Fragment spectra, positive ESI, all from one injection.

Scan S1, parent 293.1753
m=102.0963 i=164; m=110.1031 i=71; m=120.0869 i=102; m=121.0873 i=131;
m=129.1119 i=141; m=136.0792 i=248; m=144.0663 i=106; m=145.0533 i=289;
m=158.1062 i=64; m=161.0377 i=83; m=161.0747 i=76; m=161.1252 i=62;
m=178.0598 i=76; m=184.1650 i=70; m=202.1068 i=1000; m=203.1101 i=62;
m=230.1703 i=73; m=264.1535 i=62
Ion formula probably C17H25O4+. A better scan would help confirm this. Much of the strong signal is not assigned to this ion. Retention 2.6 min.

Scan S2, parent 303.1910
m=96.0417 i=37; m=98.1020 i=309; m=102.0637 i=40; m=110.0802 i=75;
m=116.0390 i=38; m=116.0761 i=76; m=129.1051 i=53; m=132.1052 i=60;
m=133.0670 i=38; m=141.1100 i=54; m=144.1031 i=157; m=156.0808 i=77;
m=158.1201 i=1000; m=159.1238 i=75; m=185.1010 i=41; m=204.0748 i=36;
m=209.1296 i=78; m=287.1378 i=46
Ion formula probably C14H27N2O5+. A better scan would help confirm this. Much of the strong signal is not assigned to this ion. Retention 2.6 min.

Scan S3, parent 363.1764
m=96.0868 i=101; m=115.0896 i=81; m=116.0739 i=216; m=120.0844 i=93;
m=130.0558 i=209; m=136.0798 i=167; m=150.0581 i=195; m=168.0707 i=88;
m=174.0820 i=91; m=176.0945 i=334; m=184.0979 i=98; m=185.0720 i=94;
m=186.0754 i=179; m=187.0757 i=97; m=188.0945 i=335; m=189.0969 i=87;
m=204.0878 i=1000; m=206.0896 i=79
No formula scored well. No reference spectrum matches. Retention 2.6 min.

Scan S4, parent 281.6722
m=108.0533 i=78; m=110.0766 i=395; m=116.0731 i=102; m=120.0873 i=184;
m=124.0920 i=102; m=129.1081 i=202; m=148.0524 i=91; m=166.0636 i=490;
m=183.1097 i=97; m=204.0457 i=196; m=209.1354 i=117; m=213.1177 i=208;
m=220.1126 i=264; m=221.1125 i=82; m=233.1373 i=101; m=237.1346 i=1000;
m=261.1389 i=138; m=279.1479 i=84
No formula scored well. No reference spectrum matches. Retention 2.6 min.

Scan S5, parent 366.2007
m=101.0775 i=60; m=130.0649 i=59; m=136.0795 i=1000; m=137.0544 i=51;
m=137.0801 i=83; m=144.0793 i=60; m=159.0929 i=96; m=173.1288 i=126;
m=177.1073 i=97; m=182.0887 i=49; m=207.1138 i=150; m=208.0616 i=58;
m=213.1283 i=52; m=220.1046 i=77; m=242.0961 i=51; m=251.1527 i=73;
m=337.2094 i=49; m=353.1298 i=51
Ion C18H28N3O5+, likely [M+H]+ of C18H27N3O5; structure open. Much of the strong signal is not assigned to this ion. Retention 2.7 min.

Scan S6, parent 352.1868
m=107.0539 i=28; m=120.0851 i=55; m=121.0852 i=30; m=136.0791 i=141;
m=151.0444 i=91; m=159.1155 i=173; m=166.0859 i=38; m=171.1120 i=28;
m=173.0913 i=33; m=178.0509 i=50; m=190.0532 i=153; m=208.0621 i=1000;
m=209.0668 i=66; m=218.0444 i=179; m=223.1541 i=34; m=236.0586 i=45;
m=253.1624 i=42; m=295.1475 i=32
Ion C17H26N3O5+, likely [M+H]+ of C17H25N3O5; structure open. Retention 2.7 min.
Assigned peaks: 178.0509 C9H8NO3+ | 208.0621 C10H10NO4+

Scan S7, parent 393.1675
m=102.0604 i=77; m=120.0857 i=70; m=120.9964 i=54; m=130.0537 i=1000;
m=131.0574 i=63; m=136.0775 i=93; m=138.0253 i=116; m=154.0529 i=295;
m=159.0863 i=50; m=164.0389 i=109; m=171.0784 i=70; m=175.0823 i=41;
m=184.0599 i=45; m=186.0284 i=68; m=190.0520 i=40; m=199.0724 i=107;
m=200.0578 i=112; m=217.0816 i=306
Ion C16H29N2O7S+, likely [M+H]+ of C16H28N2O7S; structure open. Retention 2.8 min.
Assigned peaks: 120.0857 C5H14NS+ | 120.9964 C3H5O3S+ | 130.0537 C8H6N2+• | 136.0775 C8H10NO+ | 138.0253 C6H6N2S+• | 154.0529 C10H6N2+• | 164.0389 C5H10NO3S+ | 171.0784 C7H11N2O3+ | 199.0724 C8H11N2O4+ | 200.0578 C11H8N2O2+• | 217.0816 C8H13N2O5+

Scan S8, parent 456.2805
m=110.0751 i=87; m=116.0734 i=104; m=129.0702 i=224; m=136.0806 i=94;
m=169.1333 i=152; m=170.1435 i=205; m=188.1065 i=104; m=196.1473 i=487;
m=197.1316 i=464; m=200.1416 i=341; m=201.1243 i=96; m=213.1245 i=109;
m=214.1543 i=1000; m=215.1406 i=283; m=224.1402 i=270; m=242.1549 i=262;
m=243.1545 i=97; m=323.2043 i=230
The ion is C21H38N5O6+. Likely class: Carboxylic acids and derivatives. Retention 2.8 min.
Assigned peaks: 129.0702 C10H9+ | 201.1243 C9H17N2O3+ | 213.1245 C10H17N2O3+ | 215.1406 C10H19N2O3+ | 224.1402 C11H18N3O2+ | 242.1549 C16H20NO+

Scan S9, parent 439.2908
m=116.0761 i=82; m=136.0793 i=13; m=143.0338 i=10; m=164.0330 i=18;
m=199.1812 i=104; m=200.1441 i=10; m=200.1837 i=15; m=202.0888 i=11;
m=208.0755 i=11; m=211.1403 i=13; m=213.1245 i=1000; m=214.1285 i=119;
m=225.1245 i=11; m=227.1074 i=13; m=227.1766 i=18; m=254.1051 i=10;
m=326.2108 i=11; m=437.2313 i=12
[M+H]+ of C22H38N4O5; a weak lead is CCC(C)C(N)C(=O)NC(CC(C)C)C(=O)N1CCCC1C(=O)N1CCCC1C(=O)O or something close to it. Likely class: Polypeptides. Retention 2.8 min.
Candidates for C22H38N4O5 [M+H]+, with the chance of each: CCC(C)C(N)C(=O)NC(CC(C)C)C(=O)N1CCCC1C(=O)N1CCCC1C(=O)O: 0.15 | CCC(C)C(NC(=O)C(N)CC(C)C)C(=O)N1CCCC1C(=O)N1CCCC1C(=O)O (in silico): 0.06 | CC(C)CC(N)C(=O)NC(CC(C)C)C(=O)N1CCCC1C(=O)N1CCCC1C(=O)O (in silico): 0.05 | CCC(C)C(N)C(=O)NC(C(=O)N1CCCC1C(=O)N1CCCC1C(=O)O)C(C)CC (in silico): 0.04 | none of these: 0.70
Assigned peaks: 199.1812 C11H23N2O+ | 213.1245 C10H17N2O3+

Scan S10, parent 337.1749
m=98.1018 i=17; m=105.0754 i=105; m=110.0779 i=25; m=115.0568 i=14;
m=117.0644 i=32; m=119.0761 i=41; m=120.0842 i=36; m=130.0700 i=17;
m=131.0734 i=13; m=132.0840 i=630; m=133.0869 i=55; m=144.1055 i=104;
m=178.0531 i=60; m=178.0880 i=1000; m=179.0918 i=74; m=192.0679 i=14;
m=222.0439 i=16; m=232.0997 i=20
Ion C17H25N2O5+, likely [M+H]+ of C17H24N2O5; structure open. Likely class: Carboxylic acids and derivatives. A better scan would help confirm this. Retention 2.8 min.
Candidates for C17H24N2O5 [M+H]+, with the chance of each: CC(C)CC(NC(=O)C(Cc1ccccc1)NCC(=O)O)C(=O)O: 0.31 | none of these: 0.69
Assigned peaks: 178.0880 C10H12NO2+

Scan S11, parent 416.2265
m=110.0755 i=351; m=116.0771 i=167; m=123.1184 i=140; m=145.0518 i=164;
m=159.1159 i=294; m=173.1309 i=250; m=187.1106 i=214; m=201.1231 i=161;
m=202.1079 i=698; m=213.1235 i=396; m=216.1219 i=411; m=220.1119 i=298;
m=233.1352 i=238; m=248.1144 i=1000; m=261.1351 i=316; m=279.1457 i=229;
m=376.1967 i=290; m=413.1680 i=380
The ion is C20H34NO8+. A better scan would help confirm this. Retention 2.9 min.

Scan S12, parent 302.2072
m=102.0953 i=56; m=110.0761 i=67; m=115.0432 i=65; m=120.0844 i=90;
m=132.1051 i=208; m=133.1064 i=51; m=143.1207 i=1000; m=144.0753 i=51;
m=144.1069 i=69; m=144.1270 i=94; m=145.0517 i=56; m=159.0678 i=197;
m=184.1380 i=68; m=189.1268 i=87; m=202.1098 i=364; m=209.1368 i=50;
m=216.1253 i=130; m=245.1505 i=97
Ion formula probably C14H28N3O4+. Much of the strong signal is not assigned to this ion. Retention 2.9 min.

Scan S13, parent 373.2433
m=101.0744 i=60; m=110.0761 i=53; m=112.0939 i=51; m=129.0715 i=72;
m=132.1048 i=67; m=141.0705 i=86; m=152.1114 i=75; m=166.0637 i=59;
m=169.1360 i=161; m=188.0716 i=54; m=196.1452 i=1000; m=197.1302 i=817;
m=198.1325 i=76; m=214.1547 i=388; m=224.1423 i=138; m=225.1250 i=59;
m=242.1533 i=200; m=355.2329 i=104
[M+H]+ of C17H32N4O5; a weak lead is Gln-Leu-Ile, CCC(C)C(NC(=O)C(CC(C)C)NC(=O)C(N)CCC(N)=O)C(=O)O or something close to it. Retention 2.9 min.
Candidates for C17H32N4O5 [M+H]+, with the chance of each: Gln-Ile-Leu, CCC(C)C(NC(=O)C(N)CCC(N)=O)C(=O)NC(CC(C)C)C(=O)O: 0.13 | Gln-Leu-Leu, CC(C)CC(NC(=O)C(CC(C)C)NC(=O)C(N)CCC(N)=O)C(=O)O: 0.12 | Gln-Leu-Ile, CCC(C)C(NC(=O)C(CC(C)C)NC(=O)C(N)CCC(N)=O)C(=O)O: 0.08 | Gln-Ile-Ile, CCC(C)C(NC(=O)C(NC(=O)C(N)CCC(N)=O)C(C)CC)C(=O)O: 0.06 | none of these: 0.61
Assigned peaks: 129.0715 C10H9+ | 141.0705 C11H9+ | 188.0716 C11H10NO2+ | 196.1452 C10H18N3O+ | 197.1302 C10H17N2O2+ | 214.1547 C10H20N3O2+ | 224.1423 C13H20O3+• | 225.1250 C11H17N2O3+

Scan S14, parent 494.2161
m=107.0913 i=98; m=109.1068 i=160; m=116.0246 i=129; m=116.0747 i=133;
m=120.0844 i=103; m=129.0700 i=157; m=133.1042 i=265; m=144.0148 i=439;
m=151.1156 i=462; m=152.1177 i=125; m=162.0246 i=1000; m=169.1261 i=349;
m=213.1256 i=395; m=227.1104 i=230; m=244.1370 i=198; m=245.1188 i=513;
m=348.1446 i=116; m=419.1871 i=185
Ion C20H36N3O9S+, likely [M+H]+ of C20H35N3O9S; structure open. Likely class: Carboxylic acids and derivatives. Retention 2.9 min.
Candidates for C20H35N3O9S [M+H]+, with the chance of each: NC(CCC(=O)NC(CSC(CCCCCCCO)CC(=O)O)C(=O)NCC(=O)O)C(=O)O (in silico): 0.18 | none of these: 0.82
Assigned peaks: 120.0844 C5H14NS+ | 129.0700 C10H9+ | 133.1042 C7H17S+ | 144.0148 CH6NO7+ | 162.0246 C8H6N2S+• | 213.1256 C10H17N2O3+ | 227.1104 C12H19O2S+ | 244.1370 C12H22NO2S+ | 245.1188 C15H17O3+ | 419.1871 C18H31N2O7S+ (C2H5NO2 lost)

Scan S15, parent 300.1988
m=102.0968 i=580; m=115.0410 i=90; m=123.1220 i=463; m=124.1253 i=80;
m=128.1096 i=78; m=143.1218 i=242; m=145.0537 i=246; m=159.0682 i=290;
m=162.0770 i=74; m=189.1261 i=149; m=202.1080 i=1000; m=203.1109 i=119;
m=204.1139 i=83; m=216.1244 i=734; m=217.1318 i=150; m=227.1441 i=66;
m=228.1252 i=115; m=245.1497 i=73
Probably not a sample metabolite as such: magnesium adduct ion, MgC12H31NO4Na+. Retention 3.0 min.

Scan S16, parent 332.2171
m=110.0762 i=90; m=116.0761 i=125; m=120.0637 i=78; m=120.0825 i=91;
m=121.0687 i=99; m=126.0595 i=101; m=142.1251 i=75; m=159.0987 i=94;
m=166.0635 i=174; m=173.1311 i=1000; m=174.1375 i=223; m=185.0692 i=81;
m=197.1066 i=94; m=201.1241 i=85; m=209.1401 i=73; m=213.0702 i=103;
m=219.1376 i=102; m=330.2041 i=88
Ion formula probably C15H30N3O5+. A better scan would help confirm this. Retention 3.0 min.

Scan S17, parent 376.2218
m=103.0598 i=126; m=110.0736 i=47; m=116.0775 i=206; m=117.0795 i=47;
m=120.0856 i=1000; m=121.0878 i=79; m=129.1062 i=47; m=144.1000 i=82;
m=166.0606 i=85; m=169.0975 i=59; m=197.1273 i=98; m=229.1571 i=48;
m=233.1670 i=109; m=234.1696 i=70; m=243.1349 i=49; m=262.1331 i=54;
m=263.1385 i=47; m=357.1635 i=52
Ion C20H30N3O4+, likely [M+H]+ of C20H29N3O4; structure open. Much of the strong signal is not assigned to this ion. Retention 3.0 min.

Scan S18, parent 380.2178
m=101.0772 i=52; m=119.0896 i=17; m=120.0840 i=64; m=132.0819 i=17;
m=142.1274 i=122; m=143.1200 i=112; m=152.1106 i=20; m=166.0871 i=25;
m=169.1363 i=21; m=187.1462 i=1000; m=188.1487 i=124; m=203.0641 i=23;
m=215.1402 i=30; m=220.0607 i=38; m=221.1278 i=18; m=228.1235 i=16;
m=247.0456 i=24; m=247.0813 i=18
Ion C19H30N3O5+, likely [M+H]+ of C19H29N3O5; structure open. Likely class: Polypeptides. Retention 3.0 min.
Candidates for C19H29N3O5 [M+H]+, with the chance of each: Thr-Leu-Phe, CC(C)CC(NC(=O)C(N)C(C)O)C(=O)NC(Cc1ccccc1)C(=O)O: 0.12 | Thr-Ile-Phe, CCC(C)C(NC(=O)C(N)C(C)O)C(=O)NC(Cc1ccccc1)C(=O)O: 0.11 | none of these: 0.77
Assigned peaks: 187.1462 C9H19N2O2+

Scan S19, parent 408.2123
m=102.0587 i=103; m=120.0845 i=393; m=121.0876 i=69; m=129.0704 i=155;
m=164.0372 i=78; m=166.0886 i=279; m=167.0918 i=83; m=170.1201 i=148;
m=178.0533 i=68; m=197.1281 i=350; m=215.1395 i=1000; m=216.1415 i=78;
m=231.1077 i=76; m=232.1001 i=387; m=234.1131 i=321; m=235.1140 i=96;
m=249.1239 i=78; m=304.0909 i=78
Ion formula probably C20H30N3O6+. A better scan would help confirm this. Retention 3.0 min.

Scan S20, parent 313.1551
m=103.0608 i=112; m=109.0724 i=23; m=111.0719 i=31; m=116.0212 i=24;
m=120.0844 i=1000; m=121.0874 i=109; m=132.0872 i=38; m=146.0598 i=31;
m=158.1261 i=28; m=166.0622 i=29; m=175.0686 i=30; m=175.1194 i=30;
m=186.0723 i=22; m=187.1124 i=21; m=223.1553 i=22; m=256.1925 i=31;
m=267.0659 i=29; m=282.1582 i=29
The ion is C18H21N2O3+. Much of the strong signal is not assigned to this ion. Retention 3.1 min.

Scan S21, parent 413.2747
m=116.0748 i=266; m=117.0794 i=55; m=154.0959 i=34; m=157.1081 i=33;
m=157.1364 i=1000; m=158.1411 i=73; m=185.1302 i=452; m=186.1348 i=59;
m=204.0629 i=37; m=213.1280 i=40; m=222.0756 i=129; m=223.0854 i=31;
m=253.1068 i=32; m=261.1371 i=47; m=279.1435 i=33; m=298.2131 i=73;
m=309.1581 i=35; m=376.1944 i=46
Ion formula probably C20H37N4O5+. A better scan would help confirm this. Much of the strong signal is not assigned to this ion. Retention 3.1 min.

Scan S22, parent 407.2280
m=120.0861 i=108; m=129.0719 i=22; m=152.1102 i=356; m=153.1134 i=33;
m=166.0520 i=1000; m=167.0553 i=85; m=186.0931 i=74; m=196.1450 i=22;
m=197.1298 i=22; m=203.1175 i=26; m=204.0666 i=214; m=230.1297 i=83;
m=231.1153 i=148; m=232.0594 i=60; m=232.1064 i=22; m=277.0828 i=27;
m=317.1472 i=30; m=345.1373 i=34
Ion formula probably C20H31N4O5+. This ion alone may not settle the call. Retention 3.1 min.

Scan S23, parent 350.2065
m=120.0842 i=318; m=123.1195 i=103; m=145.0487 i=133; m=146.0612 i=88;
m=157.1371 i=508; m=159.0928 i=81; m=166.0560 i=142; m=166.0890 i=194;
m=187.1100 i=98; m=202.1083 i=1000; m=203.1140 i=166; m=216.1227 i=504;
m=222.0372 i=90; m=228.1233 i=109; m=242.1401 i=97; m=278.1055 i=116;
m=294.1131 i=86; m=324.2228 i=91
Ion formula probably C18H28N3O4+. Retention 3.1 min.
Candidates for C18H27N3O4 [M+H]+, with the chance of each: Ala-Leu-Phe, CC(C)CC(NC(=O)C(C)N)C(=O)NC(Cc1ccccc1)C(=O)O: 0.05 | Leu-Ala-Phe, CC(C)CC(N)C(=O)NC(C)C(=O)NC(Cc1ccccc1)C(=O)O: 0.04 | Methylamino-phenylalanyl-leucyl-hydroxamic acid, CNC(=O)C(Cc1ccccc1)NC(=O)C(CC(=O)NO)CC(C)C: 0.04 | Ile-Ala-Phe, CCC(C)C(N)C(=O)NC(C)C(=O)NC(Cc1ccccc1)C(=O)O: 0.03 | none of these: 0.84
Assigned peaks: 146.0612 C9H8NO+ | 159.0928 C10H11N2+ | 202.1083 C9H16NO4+ | 216.1227 C10H18NO4+ | 228.1233 C11H18NO4+ | 242.1401 C12H20NO4+

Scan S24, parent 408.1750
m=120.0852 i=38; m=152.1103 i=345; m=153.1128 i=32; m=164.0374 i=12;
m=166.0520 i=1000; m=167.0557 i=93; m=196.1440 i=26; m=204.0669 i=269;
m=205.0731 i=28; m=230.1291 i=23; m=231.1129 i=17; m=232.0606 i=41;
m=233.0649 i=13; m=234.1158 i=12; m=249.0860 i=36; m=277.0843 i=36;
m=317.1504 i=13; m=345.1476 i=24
Ion formula probably C19H26N3O7+. Retention 3.1 min.

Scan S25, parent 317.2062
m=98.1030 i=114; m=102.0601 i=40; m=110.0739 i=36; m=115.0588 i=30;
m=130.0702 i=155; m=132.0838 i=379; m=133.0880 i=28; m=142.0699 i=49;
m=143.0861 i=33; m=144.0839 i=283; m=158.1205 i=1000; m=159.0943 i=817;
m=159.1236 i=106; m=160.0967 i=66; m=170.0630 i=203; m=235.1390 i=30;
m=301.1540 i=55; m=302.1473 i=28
The ion is C15H29N2O5+. A better scan would help confirm this. Much of the strong signal is not assigned to this ion. Retention 3.1 min.

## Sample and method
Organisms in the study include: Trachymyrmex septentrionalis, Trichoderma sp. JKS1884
Acquired on: maXis
Sample: material: fungus garden; time: day 4; treatment: Trichoderma sp. JKS1884; extract: dichloromethane:methanol 2:1
Project: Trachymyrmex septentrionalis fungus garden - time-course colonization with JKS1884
